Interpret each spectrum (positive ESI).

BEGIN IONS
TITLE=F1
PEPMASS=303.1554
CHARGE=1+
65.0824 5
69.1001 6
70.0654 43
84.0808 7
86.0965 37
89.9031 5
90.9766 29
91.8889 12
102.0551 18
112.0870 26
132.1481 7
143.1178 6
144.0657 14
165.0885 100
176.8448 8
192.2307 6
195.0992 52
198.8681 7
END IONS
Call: Tentative composition C13H23N2O6+. This scan alone may not settle the call. RT 2.7 min.

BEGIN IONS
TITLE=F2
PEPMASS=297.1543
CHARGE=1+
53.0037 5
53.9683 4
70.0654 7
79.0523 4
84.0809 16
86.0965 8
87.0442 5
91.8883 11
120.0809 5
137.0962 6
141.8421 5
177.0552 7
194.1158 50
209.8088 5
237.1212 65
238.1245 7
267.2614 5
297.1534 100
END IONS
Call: Low-mass fragments fit 120.0809 C8H10N+, 87.0442 C4H7O2+, 86.0965 C5H12N+, 84.0809 C5H10N+, 70.0654 C4H8N+. Commonly read as 84.0809 (lysine or pipecolate immonium), though other structures fit. RT 2.5 min.

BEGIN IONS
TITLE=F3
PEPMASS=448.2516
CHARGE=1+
67.0546 44 C5H7+
79.0544 43 C6H7+
81.0700 39 C6H9+
91.0542 57 C7H7+
91.8886 15
93.0699 37 C7H9+
95.0856 19 C7H11+
105.0699 56 C8H9+
107.0857 27 C8H11+
109.1014 13 C8H13+
117.0701 48 C9H9+
119.0856 28 C9H11+
121.1016 21 C9H13+
122.0273 100 C3H8NO2S+
129.0701 34 C10H9+
131.0859 33 C10H11+
133.1015 17 C10H13+
143.0858 28 C11H11+
145.1015 30 C11H13+
157.1013 24 C12H13+
159.1171 18 C12H15+
183.1172 18 C14H15+
END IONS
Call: Tentative composition C25H38NO4S+. (p = 0.53). RT 4.8 min.

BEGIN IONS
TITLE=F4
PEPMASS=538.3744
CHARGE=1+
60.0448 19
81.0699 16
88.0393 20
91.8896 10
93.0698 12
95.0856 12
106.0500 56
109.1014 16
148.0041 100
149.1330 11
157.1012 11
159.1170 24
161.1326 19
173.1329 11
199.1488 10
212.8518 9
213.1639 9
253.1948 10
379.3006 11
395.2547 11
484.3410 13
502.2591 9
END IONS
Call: Low-mass fragments fit 173.1329 C13H17+, 161.1326 C12H17+, 159.1170 C12H15+, 157.1012 C12H13+, 149.1330 C11H17+, 109.1014 C8H13+, 106.0500 C3H8NO3+, 95.0856 C7H11+, 93.0698 C7H9+, 88.0393 C3H6NO2+, 81.0699 C6H9+, 60.0448 C2H6NO+. RT 4.1 min.

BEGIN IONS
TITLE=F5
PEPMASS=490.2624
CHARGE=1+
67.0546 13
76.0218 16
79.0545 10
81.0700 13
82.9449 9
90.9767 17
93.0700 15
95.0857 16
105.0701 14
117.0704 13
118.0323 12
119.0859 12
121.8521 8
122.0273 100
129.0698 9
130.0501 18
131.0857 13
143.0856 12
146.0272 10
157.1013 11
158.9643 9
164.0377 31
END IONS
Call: Ranked ion formulas (unconfirmed): C27H40NO5S+ 0.83. Assuming C27H40NO5S+: peaks explained: 164.0377 C5H10NO3S+, 157.1013 C12H13+, 146.0272 C5H8NO2S+, 143.0856 C11H11+, 131.0857 C10H11+, 130.0501 C5H8NO3+, 129.0698 C10H9+, 122.0273 C3H8NO2S+, 119.0859 C9H11+, 118.0323 C4H8NOS+, 117.0704 C9H9+, 105.0701 C8H9+, 95.0857 C7H11+, 93.0700 C7H9+, 81.0700 C6H9+, 79.0545 C6H7+, 76.0218 C2H6NS+, 67.0546 C5H7+. RT 5.5 min.

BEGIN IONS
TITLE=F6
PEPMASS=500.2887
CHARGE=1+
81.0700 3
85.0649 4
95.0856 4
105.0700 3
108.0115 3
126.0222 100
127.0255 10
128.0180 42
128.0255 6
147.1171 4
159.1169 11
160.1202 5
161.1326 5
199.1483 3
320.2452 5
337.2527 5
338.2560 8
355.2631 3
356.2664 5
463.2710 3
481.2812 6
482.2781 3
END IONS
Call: Low-mass fragments fit 161.1326 C12H17+, 159.1169 C12H15+. RT 3.3 min.

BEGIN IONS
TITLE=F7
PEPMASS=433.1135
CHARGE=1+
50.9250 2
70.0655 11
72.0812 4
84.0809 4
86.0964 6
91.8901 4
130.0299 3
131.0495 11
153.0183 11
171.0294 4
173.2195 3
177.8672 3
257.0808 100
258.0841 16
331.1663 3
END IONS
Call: Precursor loses C6H8O6 to 257.0808. Low-mass fragments fit 86.0964 C5H12N+, 70.0655 C4H8N+. RT 2.9 min.

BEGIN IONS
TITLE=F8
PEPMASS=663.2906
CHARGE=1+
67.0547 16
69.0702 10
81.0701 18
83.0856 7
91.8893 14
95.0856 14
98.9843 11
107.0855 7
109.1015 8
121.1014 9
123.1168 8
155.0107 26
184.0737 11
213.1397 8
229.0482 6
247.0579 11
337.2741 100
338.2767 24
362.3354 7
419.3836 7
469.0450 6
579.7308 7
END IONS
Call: Low-mass fragments fit 123.1168 C9H15+, 121.1014 C9H13+, 109.1015 C8H13+, 107.0855 C8H11+, 95.0856 C7H11+, 83.0856 C6H11+, 81.0701 C6H9+, 69.0702 C5H9+, 67.0547 C5H7+. RT 5.2 min.

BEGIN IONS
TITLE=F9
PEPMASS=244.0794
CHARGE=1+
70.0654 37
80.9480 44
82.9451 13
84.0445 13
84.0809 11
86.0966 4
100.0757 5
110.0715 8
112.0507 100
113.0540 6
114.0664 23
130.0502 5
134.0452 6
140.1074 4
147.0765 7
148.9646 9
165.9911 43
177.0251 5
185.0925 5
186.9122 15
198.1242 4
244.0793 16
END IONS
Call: Tentative composition C8H15NNaO6+. Another ion of the same compound would help confirm this. RT 0.3 min.

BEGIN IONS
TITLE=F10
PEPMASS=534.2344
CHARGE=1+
70.0655 9
86.0965 11
107.9110 5
112.9433 5
125.8833 5
135.0446 6 C8H7O2+
137.0600 100 C8H9O2+
138.0635 11
149.0601 7 C9H9O2+
161.0598 7 C10H9O2+
181.8230 5
203.8418 5
222.0658 5
226.9422 5
271.0969 34 C16H15O4+
272.1001 10
296.1165 5
315.1228 6 C18H19O5+
357.3250 5
363.6568 5
375.9106 5
431.4144 5
END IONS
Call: Tentative composition C27H36NO10+. The call may need more than this one scan. (p = 0.60). RT 2.6 min.

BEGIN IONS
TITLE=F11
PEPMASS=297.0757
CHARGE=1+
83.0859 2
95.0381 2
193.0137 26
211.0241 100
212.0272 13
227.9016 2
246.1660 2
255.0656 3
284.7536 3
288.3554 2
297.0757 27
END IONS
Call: Tentative composition C17H13O5+. Another ion of the same compound would help confirm this. Some main peaks are unassigned, so the spectrum may be mixed. RT 4.1 min.

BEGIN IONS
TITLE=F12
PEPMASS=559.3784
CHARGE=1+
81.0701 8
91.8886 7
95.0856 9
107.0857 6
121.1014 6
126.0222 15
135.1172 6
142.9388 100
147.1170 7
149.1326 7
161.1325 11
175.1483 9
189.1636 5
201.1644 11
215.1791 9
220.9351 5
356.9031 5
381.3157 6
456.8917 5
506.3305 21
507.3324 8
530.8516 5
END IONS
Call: Likely formula C29H51NO6S ([M+NH4]+, ion C29H55N2O6S+). Some main peaks are unassigned, so the spectrum may be mixed. RT 4.5 min.

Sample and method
Species: Mus musculus
Mass spectrometer: Q Exactive
Treatment: mono-colonized with Bifidobacterium breve
Material: feces
Title: Mono-Colonized GF Reporter Mice
MassIVE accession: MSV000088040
